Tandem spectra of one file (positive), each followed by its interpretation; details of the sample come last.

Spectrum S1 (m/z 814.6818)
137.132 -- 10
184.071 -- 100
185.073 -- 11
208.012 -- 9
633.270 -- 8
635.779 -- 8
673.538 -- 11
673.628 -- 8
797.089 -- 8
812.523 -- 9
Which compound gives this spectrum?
A weak lead: SM 42:2;O2, C47H93N2O6P, [M+H]+. What was isolated is the M+1 isotope of that ion. (p = 0.57). RT = 6.6 min

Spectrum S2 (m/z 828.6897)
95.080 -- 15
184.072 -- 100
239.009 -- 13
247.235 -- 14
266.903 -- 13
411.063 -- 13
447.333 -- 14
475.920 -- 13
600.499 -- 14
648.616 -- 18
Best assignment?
Tentative composition C48H95NO7P+. This scan alone may not settle the call. RT = 7.0 min

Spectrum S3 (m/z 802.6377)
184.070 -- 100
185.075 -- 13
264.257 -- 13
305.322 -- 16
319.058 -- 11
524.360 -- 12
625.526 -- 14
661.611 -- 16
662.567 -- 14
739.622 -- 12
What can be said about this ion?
Tentative composition C45H89NO8P+. This scan alone may not settle the call. RT = 7.4 min

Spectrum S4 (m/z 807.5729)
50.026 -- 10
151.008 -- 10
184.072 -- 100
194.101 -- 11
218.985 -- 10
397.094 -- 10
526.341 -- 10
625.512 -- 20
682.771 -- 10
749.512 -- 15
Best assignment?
A weak lead: PC 38:6, C46H80NO8P, [M+H]+. What was isolated is the M+1 isotope of that ion. (p = 0.66). RT = 7.5 min

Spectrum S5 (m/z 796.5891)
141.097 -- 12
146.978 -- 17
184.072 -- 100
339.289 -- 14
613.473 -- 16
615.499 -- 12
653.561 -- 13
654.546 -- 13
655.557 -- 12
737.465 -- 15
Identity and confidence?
Tentative composition C45H83NO8P+. RT = 8.8 min.
Peak formulas, by exact mass: 653.561 C40H78O4P+ | 339.289 C21H39O3+

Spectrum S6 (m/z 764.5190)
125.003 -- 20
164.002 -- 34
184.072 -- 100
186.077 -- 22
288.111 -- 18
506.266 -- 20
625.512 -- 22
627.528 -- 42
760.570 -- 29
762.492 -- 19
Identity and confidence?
Tentative composition C43H75NO8P+. (p = 0.74). RT = 12.7 min.
Peak formulas, by exact mass: 506.266 C27H41NO6P+

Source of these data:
Mass spectrometer: maXis
Run details: run type: blank
Project: 3D WinCF Tubes
